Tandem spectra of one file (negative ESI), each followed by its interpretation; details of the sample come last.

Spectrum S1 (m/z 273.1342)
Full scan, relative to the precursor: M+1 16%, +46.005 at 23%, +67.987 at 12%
MEDIUM [15 to 50%]: 57.0348 [C3H5O-]	73.0295 [C3H5O2-]	125.0971 [C8H13O-]	164.1610	255.1201 | TALL [over 50%]: 59.0138 [C2H3O2-]	87.0091 [C3H3O3-]	213.0757	273.1356 [C13H21O6- precursor]
Interpretation: Ion formula C13H21O6-; adduct and structure open. Confidence 1.00. Observed at 5.7 min. CE 30.

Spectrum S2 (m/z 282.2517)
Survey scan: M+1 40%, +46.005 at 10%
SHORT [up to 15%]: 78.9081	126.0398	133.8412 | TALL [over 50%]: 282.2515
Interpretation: Tentative composition C18H33O2-. What was isolated is the M+1 isotope of that ion. Observed at 5.7 min. CE 30.

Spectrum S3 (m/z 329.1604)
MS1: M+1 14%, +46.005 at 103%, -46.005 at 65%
MEDIUM [15 to 50%]: 71.9254	143.0713 [C7H11O3-]	195.9720	319.9997 | TALL [over 50%]: 59.0139 [C2H3O2-]	329.1618 [C16H25O7- precursor]
Interpretation: Tentative composition C16H25O7-. Confidence 0.83. Observed at 5.7 min. CE 30.

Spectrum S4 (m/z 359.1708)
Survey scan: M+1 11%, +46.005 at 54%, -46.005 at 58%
SHORT [up to 15%]: 99.0453 [C5H7O2-]	113.0608 [C6H9O2-]	249.9362 | TALL [over 50%]: 59.0139 [C2H3O2-]
Interpretation: Tentative composition C17H27O8-. Confidence 0.86. Observed at 5.7 min. CE 30.

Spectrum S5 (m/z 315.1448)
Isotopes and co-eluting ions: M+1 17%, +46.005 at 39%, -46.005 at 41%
SHORT [up to 15%]: 91.0221 | MEDIUM [15 to 50%]: 87.0088 [C3H3O3-]	255.2332	257.1013	315.1434 [C15H23O7- precursor] | TALL [over 50%]: 59.0138 [C2H3O2-]
Interpretation: Ion formula C15H23O7-; adduct and structure open. This scan alone may not settle the call. Confidence 0.93. Observed at 5.7 min. CE 30.

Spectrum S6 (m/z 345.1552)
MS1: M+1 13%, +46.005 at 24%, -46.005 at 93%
SHORT [up to 15%]: 67.9450	70.0408	93.0876 | MEDIUM [15 to 50%]: 67.9672	87.0087 [C3H3O3-]	117.9310	345.1555 [C16H25O8- precursor] | TALL [over 50%]: 59.0138 [C2H3O2-]
Interpretation: Tentative composition C16H25O8-. Confidence 0.65. Observed at 5.7 min. CE 30.

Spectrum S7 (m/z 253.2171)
SHORT [up to 15%]: 78.9687	87.9967 | TALL [over 50%]: 209.1549 [C13H21O2- loss of C3H8]	253.2168 [C16H29O2- precursor]
Interpretation: C16H29O2-; most likely C16H30O2 as [M-H]-. No structure assigned. Confidence 0.80. The spectrum may be mixed. Observed at 5.7 min. CE 30.

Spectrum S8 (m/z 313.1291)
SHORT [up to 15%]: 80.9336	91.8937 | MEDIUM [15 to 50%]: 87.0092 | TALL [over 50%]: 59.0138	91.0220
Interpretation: Tentative composition C15H21O7-. This ion alone may not settle the call. Much of the strong signal is not assigned to this ion. The spectrum may be mixed. Observed at 5.7 min. CE 30.

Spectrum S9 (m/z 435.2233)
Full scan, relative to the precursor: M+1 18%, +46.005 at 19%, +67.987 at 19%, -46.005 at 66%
MEDIUM [15 to 50%]: 198.0700 | TALL [over 50%]: 57.0349 [C3H5O-]	59.0139 [C2H3O2-]	79.0840	257.8231
Interpretation: Tentative composition C20H35O10-. Confidence 0.64. Observed at 5.7 min. CE 30.

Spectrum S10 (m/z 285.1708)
MEDIUM [15 to 50%]: 97.0664 [C6H9O-] | TALL [over 50%]: 59.0137 [C2H3O2-]	121.0296 [C7H5O2-]	236.0596	247.8424	285.1732 [C15H25O5- precursor]
Interpretation: Tentative composition C15H25O5-. This scan alone may not settle the call. Confidence 0.83. The spectrum may be mixed. Observed at 5.7 min. CE 30.

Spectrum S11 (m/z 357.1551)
MEDIUM [15 to 50%]: 60.0027	109.9322	143.0714 [C7H11O3-]	195.8421 | TALL [over 50%]: 59.0139 [C2H3O2-]
Interpretation: Tentative composition C17H25O8-. Confidence 0.54. The spectrum may be mixed. Observed at 5.7 min. CE 30.

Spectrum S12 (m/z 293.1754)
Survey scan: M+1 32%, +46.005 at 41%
TALL [over 50%]: 59.0139 [C2H3O2-]	193.1597 [C13H21O-]	218.9793	249.1859 [C16H25O2- loss of CO2]
Interpretation: C17H25O4-; most likely C17H26O4 as [M-H]-. No structure assigned. Confidence 0.74. Observed at 5.7 min. CE 30.

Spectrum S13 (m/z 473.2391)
MEDIUM [15 to 50%]: 52.9153	61.9029	228.1450 | TALL [over 50%]: 59.0138 [C2H3O2-]
Interpretation: Tentative composition C23H37O10-. This scan alone may not settle the call. Confidence 0.87. The spectrum may be mixed. Observed at 5.7 min. CE 30.

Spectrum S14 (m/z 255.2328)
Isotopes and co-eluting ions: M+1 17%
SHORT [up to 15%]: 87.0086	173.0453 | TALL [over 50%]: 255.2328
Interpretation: Tentative composition C16H31O2-. This scan alone may not settle the call. Observed at 5.7 min. CE 30.

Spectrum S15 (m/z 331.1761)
SHORT [up to 15%]: 52.0211	87.0089 [C3H3O3-]	90.0490	92.8600	100.8677 | MEDIUM [15 to 50%]: 271.1206	331.1789 [C16H27O7- precursor] | TALL [over 50%]: 59.0138 [C2H3O2-]
Interpretation: Tentative composition C16H27O7-. This scan alone may not settle the call. Confidence 0.87. The spectrum may be mixed. Observed at 5.7 min. CE 30.

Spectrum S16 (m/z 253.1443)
MEDIUM [15 to 50%]: 123.1216	162.0637	237.9868	240.9480 | TALL [over 50%]: 209.1550 [C13H21O2- loss of CO2]
Interpretation: C14H21O4-; most likely C14H22O4 as [M-H]-. No structure assigned. Confidence 0.78. The spectrum may be mixed. Observed at 5.7 min. CE 30.
Chance of each structure for C14H22O4 [M-H]-: 0.26 C=C1C(=O)OC(CCCCCCCC)C1C(=O)O; 0.04 4-methyl-2-octyl-5-oxo-2H-furan-3-carboxylic acid, CCCCCCCCC1OC(=O)C(C)=C1C(=O)O; 0.70 other

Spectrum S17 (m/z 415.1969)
MEDIUM [15 to 50%]: 85.0168	95.9388	116.9060	137.0446 [C4H9O5-]	234.2320	389.6624 | TALL [over 50%]: 59.0138 [C2H3O2-]
Interpretation: Ion formula C20H31O9-; adduct and structure open. This scan alone may not settle the call. Confidence 0.94. The spectrum may be mixed. Observed at 5.7 min. CE 30.

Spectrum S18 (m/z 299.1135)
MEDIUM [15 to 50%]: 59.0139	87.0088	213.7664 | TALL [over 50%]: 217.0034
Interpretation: Tentative composition C14H19O7-. This scan alone may not settle the call. The spectrum may be mixed. Observed at 5.7 min. CE 30.

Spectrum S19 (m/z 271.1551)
TALL [over 50%]: 59.0142 [C2H3O2-]	87.0087 [C3H3O3-]	183.1033 [C10H15O3- loss of C4H8O2]	238.8666	271.1547 [C14H23O5- precursor]
Interpretation: Tentative composition C14H23O5-. Confidence 0.84. The spectrum may be mixed. Observed at 5.7 min. CE 30.
Chance of each structure: 0.08 dipentyl 2,3-dihydroxybutanedioate, CCCCCOC(=O)C(O)C(O)C(=O)OCCCCC as [M-H-H2O]-; 0.03 2-(5-ethylnon-2-enoyloxy)-2-hydroxypropanoic acid, CCCCC(CC)CC=CC(=O)OC(C)(O)C(=O)O as [M-H]-; 0.89 other

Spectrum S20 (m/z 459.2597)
MEDIUM [15 to 50%]: 195.9396	283.2654 | TALL [over 50%]: 59.0139 [C2H3O2-]
Interpretation: Tentative composition C23H39O9-. This ion alone may not settle the call. Confidence 0.57. The spectrum may be mixed. Observed at 5.7 min. CE 30.

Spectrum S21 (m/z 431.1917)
MEDIUM [15 to 50%]: 143.0719 [C7H11O3-]	172.0179	199.2258	371.2076 | TALL [over 50%]: 59.0139 [C2H3O2-]
Interpretation: Tentative composition C20H31O10-. Confidence 0.87. The spectrum may be mixed. Observed at 5.7 min. CE 30.

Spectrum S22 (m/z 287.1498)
SHORT [up to 15%]: 87.0088 [C3H3O3-]	99.0451 [C5H7O2-]	107.8768	116.0764	165.0537	185.9624	203.9746	210.7516	227.9736 | TALL [over 50%]: 59.0138 [C2H3O2-]
Interpretation: Tentative composition C14H23O6-. Confidence 0.57. The spectrum may be mixed. Observed at 5.7 min. CE 30.

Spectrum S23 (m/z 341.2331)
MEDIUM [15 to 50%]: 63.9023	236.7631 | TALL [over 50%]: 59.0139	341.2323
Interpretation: Tentative composition C19H33O5-. The spectrum may be mixed. Observed at 5.7 min. CE 30.

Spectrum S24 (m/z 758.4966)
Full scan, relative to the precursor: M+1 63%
MEDIUM [15 to 50%]: 353.9141	701.1311 | TALL [over 50%]: 269.2494 [C17H33O2-]	291.1985 [C21H25N-•]	616.0272
Interpretation: A weak lead: PS 34:2, C40H74NO10P, [M-H]-. Confidence 0.62. Observed at 5.7 min. CE 30.

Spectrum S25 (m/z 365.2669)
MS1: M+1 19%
SHORT [up to 15%]: 59.0138 [C2H3O2-]	61.9882	121.0296	201.0253	284.2680 | MEDIUM [15 to 50%]: 365.2676 [C20H38NaO4- precursor] | TALL [over 50%]: 283.2644 [C18H35O2- loss of C2H3NaO2]
Interpretation: Tentative composition C20H38NaO4-. This ion alone may not settle the call. Confidence 0.86. Observed at 5.7 min. CE 30.

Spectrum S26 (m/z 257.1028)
MEDIUM [15 to 50%]: 59.0138 [C2H3O2-]	87.0090 [C3H3O3-]	95.1040	97.0659 [C6H9O-]	141.9242	155.0712 [C8H11O3-]	238.1504 | TALL [over 50%]: 153.0930 [C9H13O2-]	257.1042 [C12H17O6- precursor]
Interpretation: Tentative composition C12H17O6-. Confidence 0.65. The spectrum may be mixed. Observed at 5.7 min. CE 30.

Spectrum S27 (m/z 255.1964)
SHORT [up to 15%]: 87.0089 [C3H3O3-]	113.0612 [C6H9O2-]	173.0446 | TALL [over 50%]: 255.1973 [C15H27O3- precursor]
Interpretation: Tentative composition C15H27O3-. Confidence 0.84. The spectrum may be mixed. Observed at 5.7 min. CE 30.

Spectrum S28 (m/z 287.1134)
SHORT [up to 15%]: 66.9344	87.0085 [C3H3O3-]	161.8513	227.9730 | MEDIUM [15 to 50%]: 203.9745	287.1138 [C13H19O7- precursor] | TALL [over 50%]: 59.0138 [C2H3O2-]
Interpretation: Tentative composition C13H19O7-. Confidence 0.56. The spectrum may be mixed. Observed at 5.7 min. CE 30.

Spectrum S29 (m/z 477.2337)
MEDIUM [15 to 50%]: 57.0347 [C3H5O-]	99.0452 [C5H7O2-]	156.8082	396.2408 | TALL [over 50%]: 59.0140 [C2H3O2-]	97.0660 [C6H9O-]
Interpretation: Tentative composition C22H37O11-. Confidence 0.57. The spectrum may be mixed. Observed at 5.7 min. CE 30.

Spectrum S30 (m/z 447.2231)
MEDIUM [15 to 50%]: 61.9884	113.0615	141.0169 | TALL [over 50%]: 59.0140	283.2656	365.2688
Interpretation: Tentative composition C21H35O10-. This scan alone may not settle the call. The spectrum may be mixed. Observed at 5.7 min. CE 30.

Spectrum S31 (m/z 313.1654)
MEDIUM [15 to 50%]: 87.0086 [C3H3O3-]	102.8583	113.9784	313.1672 [C16H25O6- precursor] | TALL [over 50%]: 59.0139 [C2H3O2-]	91.0221
Interpretation: Tentative composition C16H25O6-. Confidence 0.72. The spectrum may be mixed. Observed at 5.7 min. CE 30.

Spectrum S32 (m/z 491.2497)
MEDIUM [15 to 50%]: 87.0086 [C3H3O3-]	132.0329	404.0581 | TALL [over 50%]: 59.0139 [C2H3O2-]
Interpretation: Tentative composition C23H39O11-. This ion alone may not settle the call. Confidence 0.79. The spectrum may be mixed. Observed at 5.7 min. CE 30.

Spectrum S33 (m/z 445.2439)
MEDIUM [15 to 50%]: 108.1473	113.0605 [C6H9O2-]	143.0722 [C7H11O3-]	367.3062	380.7083 | TALL [over 50%]: 59.0140 [C2H3O2-]
Interpretation: Tentative composition C22H37O9-. This scan alone may not settle the call. Confidence 0.82. The spectrum may be mixed. Observed at 5.7 min. CE 30.

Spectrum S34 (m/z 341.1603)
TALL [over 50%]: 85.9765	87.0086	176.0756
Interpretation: Tentative composition C17H25O7-. The spectrum may be mixed. Observed at 5.7 min. CE 30.

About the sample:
Sample origin: Caenorhabditis elegans
Acquired on: Thermo Orbitrap ID-X Tribrid
Time: day 1 adult
Genotype: osm-8(dr170) mutant
Medium: NGM plates with OP50, 51 mM NaCl
Material: whole worms (day 1 adults)
Method: negative mode lipidomics, C18
Sample metadata: sample source: C.Elegans tissue
Dataset: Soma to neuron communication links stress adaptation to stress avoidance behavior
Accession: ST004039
